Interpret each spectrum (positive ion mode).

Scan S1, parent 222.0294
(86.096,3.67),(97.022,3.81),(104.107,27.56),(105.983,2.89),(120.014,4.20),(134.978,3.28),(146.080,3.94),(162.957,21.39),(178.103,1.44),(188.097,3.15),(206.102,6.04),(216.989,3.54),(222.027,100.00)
Neutral losses: C3H9N to 162.957. tR 0.3 min.

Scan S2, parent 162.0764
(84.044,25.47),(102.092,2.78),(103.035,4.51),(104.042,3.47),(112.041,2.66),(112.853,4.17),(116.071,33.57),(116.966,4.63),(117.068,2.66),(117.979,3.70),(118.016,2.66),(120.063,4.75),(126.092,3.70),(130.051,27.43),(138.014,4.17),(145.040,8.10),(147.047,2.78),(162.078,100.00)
Neutral losses: CH4O to 130.051, CH2O2 to 116.071. Fragments with one fitting formula: 130.051 C5H8NO3+, 116.071 C5H10NO2+, 84.044 C4H6NO+. Possible markers: 84.044 (glutamate or glutamine fragment). tR 0.4 min.

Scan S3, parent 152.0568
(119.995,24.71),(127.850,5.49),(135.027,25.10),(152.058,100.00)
Best ion formula, uncertain: C5H6N5O+. tR 0.5 min.

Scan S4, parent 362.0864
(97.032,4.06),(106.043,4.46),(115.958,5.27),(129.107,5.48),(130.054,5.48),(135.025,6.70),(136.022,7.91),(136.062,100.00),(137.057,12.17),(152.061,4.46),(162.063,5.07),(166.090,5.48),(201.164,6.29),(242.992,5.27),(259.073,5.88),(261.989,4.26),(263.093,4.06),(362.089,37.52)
Best ion formula, uncertain: C11H17N5O7P+. This scan alone may not settle the call. (p = 0.70). tR 0.6 min.
Structure candidates for C11H16N5O7P [M+H]+, most likely first: COP(=O)(O)OC1C(CO)OC(n2cnc3c(N)ncnc32)C1O (7%); Nc1ncnc2c1ncn2C1OC(CO)C(OCP(=O)(O)O)C1O (5%); COP(=O)(O)OCC1OC(n2cnc3c(N)ncnc32)C(O)C1O (4%); 2'-O-methyladenosine 5'-monophosphate, COC1C(O)C(COP(=O)(O)O)OC1n1cnc2c(N)ncnc21 (4%); COC1C(O)C(OOP(O)CO)OC1n1cnc2c(N)ncnc21 (3%); none of these (77%)
Annotated peaks: 136.062 C5H6N5+; 137.057 C3H9N2O4+; 242.992 C6H4N4O5P+; 362.089 precursor

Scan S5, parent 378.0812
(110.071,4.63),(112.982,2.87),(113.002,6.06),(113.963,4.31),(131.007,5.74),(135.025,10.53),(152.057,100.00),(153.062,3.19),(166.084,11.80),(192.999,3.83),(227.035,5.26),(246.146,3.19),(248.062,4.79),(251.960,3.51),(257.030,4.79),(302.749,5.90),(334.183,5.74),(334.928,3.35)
Likely formula C11H16N5O8P ([M+H]+, ion C11H17N5O8P+). (p = 0.85). tR 0.7 min.
Structure candidates for C11H16N5O8P [M+H]+, most likely first: CC1(O)C(O)C(COP(=O)(O)O)OC1n1cnc2c(=O)[nH]c(N)nc21 (24%); COP(=O)(O)OC1C(O)C(CO)OC1n1cnc2c(=O)[nH]c(N)nc21 (4%); COC1C(COP(=O)(O)O)OC(n2cnc3c(=O)[nH]c(N)nc32)C1O (4%); Nc1nc2c(ncn2C2OC(CO)C(OCP(=O)(O)O)C2O)c(=O)[nH]1 (4%); COC1C(O)C(COP(=O)(O)O)OC1n1cnc2c(=O)[nH]c(N)nc21 (3%); none of these (61%)
Annotated peaks: 110.071 C5H8N3+; 152.057 C5H6N5O+

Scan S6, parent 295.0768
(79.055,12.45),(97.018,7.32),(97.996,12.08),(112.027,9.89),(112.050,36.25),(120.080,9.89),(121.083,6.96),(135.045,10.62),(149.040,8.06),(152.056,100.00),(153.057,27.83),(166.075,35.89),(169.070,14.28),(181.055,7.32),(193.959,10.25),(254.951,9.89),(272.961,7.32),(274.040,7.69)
Fragments with one fitting formula: 112.050 C4H6N3O+, 79.055 C6H7+. tR 0.9 min.

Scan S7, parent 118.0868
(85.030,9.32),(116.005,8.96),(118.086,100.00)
Best ion formula, uncertain: C5H12NO2+. This scan alone may not settle the call. tR 0.9 min.

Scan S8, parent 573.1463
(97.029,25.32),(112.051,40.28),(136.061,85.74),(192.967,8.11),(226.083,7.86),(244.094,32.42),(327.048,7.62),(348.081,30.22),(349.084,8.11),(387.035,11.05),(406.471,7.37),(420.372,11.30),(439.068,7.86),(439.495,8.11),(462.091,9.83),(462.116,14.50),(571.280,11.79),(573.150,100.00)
Tentatively Nc1ccn(C2OC(CO)C(O)C2OP(=O)(O)OCC2OC(n3cnc4c(N)ncnc43)C(O)C2O)c(=O)n1 or a related isomer (C19H25N8O11P, [M+H]+). (p = 0.51). tR 1.1 min.
Structure candidates for C19H25N8O11P [M+H]+, most likely first: Nc1ccn(C2OC(COP(=O)(O)OC3C(CO)OC(n4cnc5c(N)ncnc54)C3O)C(O)C2O)c(=O)n1 (18%); CpA, Nc1ccn(C2OC(CO)C(OP(=O)(O)OCC3OC(n4cnc5c(N)ncnc54)C(O)C3O)C2O)c(=O)n1 (17%); Nc1ccn(C2OC(CO)C(O)C2OP(=O)(O)OCC2OC(n3cnc4c(N)ncnc43)C(O)C2O)c(=O)n1 (13%); Nc1ccn(C2OC(COP(=O)(O)OC3C(O)C(CO)OC3n3cnc4c(N)ncnc43)C(O)C2O)c(=O)n1 (12%); Nc1ccn(C2OC(COP(=O)(O)OCC3OC(n4cnc5c(N)ncnc54)C(O)C3O)C(O)C2O)c(=O)n1 (3%); none of these (37%)
Annotated peaks: 97.029 C5H5O2+; 112.051 C4H6N3O+; 573.150 precursor

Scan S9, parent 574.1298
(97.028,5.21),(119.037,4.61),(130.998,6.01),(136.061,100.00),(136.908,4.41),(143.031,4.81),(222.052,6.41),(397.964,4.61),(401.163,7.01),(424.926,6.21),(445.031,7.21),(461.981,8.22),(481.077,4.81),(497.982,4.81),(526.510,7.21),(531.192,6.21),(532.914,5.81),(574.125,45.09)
Likely formula C19H24N7O12P ([M+H]+, ion C19H25N7O12P+). (p = 0.79). tR 1.3 min.
Structure candidates for C19H24N7O12P [M+H]+, most likely first: Nc1ncnc2c1ncn2C1OC(CO)C(OP(=O)(O)OCC2OC(n3ccc(=O)[nH]c3=O)C(O)C2O)C1O (22%); Uridylyladenosine, Nc1ncnc2c1ncn2C1OC(COP(=O)(O)OC2C(CO)OC(n3ccc(=O)[nH]c3=O)C2O)C(O)C1O (13%); Nc1ncnc2c1ncn2C1OC(COP(=O)(O)OC2C(O)C(CO)OC2n2ccc(O)nc2=O)C(O)C1O (9%); Nc1ncnc2c1ncn2C1OC(CC(OP(=O)(O)O)C2OC(n3ccc(=O)[nH]c3=O)C(O)C2O)C(O)C1O (3%); none of these (53%)
Annotated peaks: 130.998 C4H3O5+; 481.077 C18H18N4O10P+ loss of CH7N3O2; 574.125 precursor

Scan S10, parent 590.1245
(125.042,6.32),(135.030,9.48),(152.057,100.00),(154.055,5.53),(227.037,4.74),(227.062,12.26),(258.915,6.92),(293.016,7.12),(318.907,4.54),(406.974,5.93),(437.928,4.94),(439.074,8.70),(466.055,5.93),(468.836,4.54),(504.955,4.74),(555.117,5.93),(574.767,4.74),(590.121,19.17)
Likely formula C19H24N7O13P ([M+H]+, ion C19H25N7O13P+). (p = 0.72). tR 1.3 min.
Structure candidates for C19H24N7O13P [M+H]+, most likely first: N=c1nc(O)c2ncn(C3OC(COP(=O)(O)OC4C(O)C(CO)OC4n4ccc(O)nc4=O)C(O)C3O)c2[nH]1 (19%); Nc1nc2c(ncn2C2OC(CO)C(OP(=O)(O)OCC3OC(n4ccc(=O)[nH]c4=O)C(O)C3O)C2O)c(=O)[nH]1 (14%); Nc1nc2c(ncn2C2OC(CO)C(OP(=O)(O)OC3C(CO)OC(n4ccc(=O)[nH]c4=O)C3O)C2O)c(=O)[nH]1 (7%); Nc1nc2c(ncn2C2OC(CO)C(OP(=O)(O)OC3C(O)C(CO)OC3n3ccc(=O)[nH]c3=O)C2O)c(=O)[nH]1 (7%); Nc1nc2c(ncn2C2OC(CO)C(O)C2OP(=O)(O)OC2C(CO)OC(n3ccc(=O)[nH]c3=O)C2O)c(=O)[nH]1 (6%); none of these (47%)
Annotated peaks: 135.030 C5H3N4O+; 152.057 C5H6N5O+; 406.974 C11H8N2O13P+; 590.121 precursor

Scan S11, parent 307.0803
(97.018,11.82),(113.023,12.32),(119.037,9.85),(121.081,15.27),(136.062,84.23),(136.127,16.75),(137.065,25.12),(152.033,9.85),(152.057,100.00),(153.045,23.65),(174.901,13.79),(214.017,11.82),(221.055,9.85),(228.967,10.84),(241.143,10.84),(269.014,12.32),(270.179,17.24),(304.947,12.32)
Fragments with one fitting formula: 113.023 C5H5O3+. tR 1.4 min.

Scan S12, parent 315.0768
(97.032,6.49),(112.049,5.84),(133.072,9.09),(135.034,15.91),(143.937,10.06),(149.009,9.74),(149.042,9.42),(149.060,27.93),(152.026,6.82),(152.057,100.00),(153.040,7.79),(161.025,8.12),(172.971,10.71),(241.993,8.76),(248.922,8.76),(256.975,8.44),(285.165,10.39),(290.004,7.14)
Ranked ion formulas (unconfirmed): C11H15N4O5S+ 0.14. tR 1.4 min.

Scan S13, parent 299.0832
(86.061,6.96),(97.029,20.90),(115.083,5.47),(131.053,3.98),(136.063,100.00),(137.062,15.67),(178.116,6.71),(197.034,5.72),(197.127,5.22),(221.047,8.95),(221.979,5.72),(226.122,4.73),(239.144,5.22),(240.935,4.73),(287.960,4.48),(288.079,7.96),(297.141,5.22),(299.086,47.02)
Ranked ion formulas (unconfirmed): C16H12FN2O3+ 0.17. Fragments with one fitting formula: 97.029 C5H5O2+. tR 1.4 min.

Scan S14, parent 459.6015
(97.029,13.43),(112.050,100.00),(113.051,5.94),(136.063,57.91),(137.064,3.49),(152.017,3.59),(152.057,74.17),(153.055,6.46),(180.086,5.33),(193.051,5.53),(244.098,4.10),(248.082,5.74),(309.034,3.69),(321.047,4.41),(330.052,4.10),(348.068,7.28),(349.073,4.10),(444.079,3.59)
Fragments with one fitting formula: 153.055 C8H9O3+, 97.029 C5H5O2+. tR 1.5 min.

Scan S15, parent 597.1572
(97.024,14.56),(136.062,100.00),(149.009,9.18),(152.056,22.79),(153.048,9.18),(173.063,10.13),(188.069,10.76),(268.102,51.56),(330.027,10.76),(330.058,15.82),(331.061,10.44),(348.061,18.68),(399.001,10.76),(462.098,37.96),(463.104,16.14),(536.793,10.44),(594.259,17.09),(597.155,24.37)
Best ion formula, uncertain: C20H26N10O10P+. (p = 0.58). tR 1.5 min.
Structure candidates for C20H25N10O10P [M+H]+, most likely first: Nc1ncnc2c1ncn2C1OC(COP(=O)(O)OC2C(CO)OC(n3cnc4c(N)ncnc43)C2O)C(O)C1O (14%); Nc1nc2c(ncn2C2OC(CO)C(O)C2OP(=O)(O)OCC2OC(n3cnc4c(N)ncnc43)CC2O)c(=O)[nH]1 (9%); Nc1ncnc2c1ncn2C1OC(COP(=O)(O)OC2C(O)C(CO)OC2n2cnc3c(N)ncnc32)C(O)C1O (6%); Nc1nc2c(ncn2C2OC(CO)CC2OP(=O)(O)COC2OC(n3cnc4c(N)ncnc43)C(O)C2O)c(=O)[nH]1 (4%); Nc1nc2c(ncn2C2OC(COP(=O)(O)OC3CC(n4cnc5c(N)ncnc54)OC3CO)C(O)C2O)c(=O)[nH]1 (4%); none of these (63%)
Annotated peaks: 136.062 C5H6N5+; 597.155 precursor

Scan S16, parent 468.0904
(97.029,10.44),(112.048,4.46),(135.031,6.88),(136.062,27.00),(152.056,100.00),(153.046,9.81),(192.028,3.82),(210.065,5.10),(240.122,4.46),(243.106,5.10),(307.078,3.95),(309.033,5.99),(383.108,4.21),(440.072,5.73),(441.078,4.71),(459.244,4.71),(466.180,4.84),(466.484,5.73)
Likely formula C17H18N5O9P ([M+H]+, ion C17H19N5O9P+). (p = 0.74). tR 1.6 min.
Structure candidates for C17H18N5O9P [M+H]+, most likely first: Nc1nc2c(ncn2C2OC(COP(=O)(O)Oc3ccccc3C=O)C(O)C2O)c(=O)[nH]1 (39%); Nc1nc2c(ncn2C2OC(COc3ccccc3C=O)C(OP(=O)(O)O)C2O)c(=O)[nH]1 (8%); none of these (53%)
Annotated peaks: 97.029 C5H5O2+; 135.031 C5H3N4O+; 210.065 C5H13N3O4P+

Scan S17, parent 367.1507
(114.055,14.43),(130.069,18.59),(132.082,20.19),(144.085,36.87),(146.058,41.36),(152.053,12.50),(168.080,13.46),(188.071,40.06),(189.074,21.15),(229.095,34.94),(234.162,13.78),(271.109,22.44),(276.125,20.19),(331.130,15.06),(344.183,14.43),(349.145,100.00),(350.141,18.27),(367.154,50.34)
Neutral losses: 2 H2O to 331.130. Fragments with one fitting formula: 132.082 C9H10N+, 114.055 C5H8NO2+. tR 1.6 min.

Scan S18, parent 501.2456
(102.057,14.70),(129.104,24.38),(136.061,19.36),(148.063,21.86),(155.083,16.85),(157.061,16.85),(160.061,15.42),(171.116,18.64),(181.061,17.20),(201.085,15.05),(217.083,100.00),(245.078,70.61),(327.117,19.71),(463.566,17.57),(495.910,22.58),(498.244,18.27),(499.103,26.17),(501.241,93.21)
Fragments with one fitting formula: 157.061 C6H9N2O3+. tR 1.7 min.

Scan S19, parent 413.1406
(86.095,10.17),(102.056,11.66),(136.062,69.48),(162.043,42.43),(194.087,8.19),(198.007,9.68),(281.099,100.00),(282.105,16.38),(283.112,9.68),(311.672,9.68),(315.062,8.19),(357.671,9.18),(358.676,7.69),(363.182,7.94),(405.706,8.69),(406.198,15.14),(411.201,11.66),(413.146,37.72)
Tentatively N6-Threonylcarbamoyladenosine, CC(O)C(NC(=O)Nc1ncnc2c1ncn2C1OC(CO)C(O)C1O)C(=O)O (C15H20N6O8, [M+H]+). Class: Purine nucleosides. (p = 0.51). tR 1.7 min.
Structure candidates for C15H20N6O8 [M+H]+, most likely first: N6-Threonylcarbamoyladenosine, CC(O)C(NC(=O)Nc1ncnc2c1ncn2C1OC(CO)C(O)C1O)C(=O)O (51%); CC(O)C(NC(=O)Nc1ncnc2c1ncn2C1(O)COC(CO)C1O)C(=O)O (7%); CC(O)C(NC(=O)Nc1ncnc2c1ncn2C1(CO)OCC(O)C1O)C(=O)O (6%); CC(O)C(N)C(=O)OC(=O)Nc1ncnc2c1ncn2C1OC(CO)C(O)C1O (3%); none of these (33%)
Annotated peaks: 102.056 C4H8NO2+; 136.062 C5H6N5+; 162.043 C8H6N2O2+•; 413.146 precursor

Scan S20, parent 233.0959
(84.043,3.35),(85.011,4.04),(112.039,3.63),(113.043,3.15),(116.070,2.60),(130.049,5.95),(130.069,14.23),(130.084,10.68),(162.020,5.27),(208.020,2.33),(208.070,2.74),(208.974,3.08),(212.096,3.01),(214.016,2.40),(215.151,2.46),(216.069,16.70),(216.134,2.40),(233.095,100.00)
Likely formula C9H16N2O3S ([M+H]+, ion C9H17N2O3S+). (p = 0.71). tR 1.8 min.
Annotated peaks: 85.011 C4H5S+; 112.039 C5H6NO2+; 113.043 C6H9S+; 130.049 C5H8NO3+; 130.069 C6H12NS+; 216.069 C9H14NO3S+ loss of NH3; 233.095 precursor

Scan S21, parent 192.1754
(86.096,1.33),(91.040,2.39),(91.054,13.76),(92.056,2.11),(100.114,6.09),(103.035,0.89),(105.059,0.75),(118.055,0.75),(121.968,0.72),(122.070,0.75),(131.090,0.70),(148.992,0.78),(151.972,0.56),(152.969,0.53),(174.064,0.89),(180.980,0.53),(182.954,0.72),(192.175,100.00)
Ion formula C13H22N+; adduct and structure open. This scan alone may not settle the call. (p = 0.92). tR 1.9 min.
Annotated peaks: 86.096 C5H12N+; 91.054 C7H7+; 192.175 precursor

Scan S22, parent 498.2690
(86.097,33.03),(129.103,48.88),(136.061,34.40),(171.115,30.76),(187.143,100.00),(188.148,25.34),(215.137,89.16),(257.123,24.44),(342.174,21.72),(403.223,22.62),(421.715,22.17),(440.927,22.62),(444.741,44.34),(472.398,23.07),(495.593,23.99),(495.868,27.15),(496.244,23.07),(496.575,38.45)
Fragments with one fitting formula: 129.103 C6H13N2O+, 86.097 C5H12N+. Possible markers: 86.097 (leucine or isoleucine immonium). tR 1.9 min.

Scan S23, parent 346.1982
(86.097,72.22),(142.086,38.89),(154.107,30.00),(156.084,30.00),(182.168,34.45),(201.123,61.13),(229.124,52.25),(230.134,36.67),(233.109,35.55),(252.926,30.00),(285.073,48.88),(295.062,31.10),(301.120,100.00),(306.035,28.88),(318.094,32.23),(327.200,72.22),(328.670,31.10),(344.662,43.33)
Ion formula C15H28N3O6+; adduct and structure open. This scan alone may not settle the call. Much of the strong signal is not assigned to this ion. tR 2.0 min.

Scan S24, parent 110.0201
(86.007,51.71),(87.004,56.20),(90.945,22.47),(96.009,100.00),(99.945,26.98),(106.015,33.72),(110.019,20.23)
Reads as magnesium adduct ion (MgC2H7O2Na+). This scan alone may not settle the call. (p = 0.78). tR 2.0 min.

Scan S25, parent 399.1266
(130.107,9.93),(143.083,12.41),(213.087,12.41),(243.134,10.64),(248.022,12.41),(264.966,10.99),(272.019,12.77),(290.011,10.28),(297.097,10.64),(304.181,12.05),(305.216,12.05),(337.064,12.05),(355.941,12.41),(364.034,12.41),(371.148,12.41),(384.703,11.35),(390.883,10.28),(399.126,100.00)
Ion formula C17H20N4NaO6+; adduct and structure open. This ion alone may not settle the call. tR 2.1 min.

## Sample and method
Organism: Mus musculus
MS platform: Bruker impact HD (Q-TOF)
Preparation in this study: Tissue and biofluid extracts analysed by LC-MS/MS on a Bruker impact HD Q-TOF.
Time: embryonic day 17.5
Treatment: poly(I:C) (maternal immune stimulation)
Material: fetal intestine
Project: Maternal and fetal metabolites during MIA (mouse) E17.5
Keywords: Microbiome, pregnancy, fetomaternal
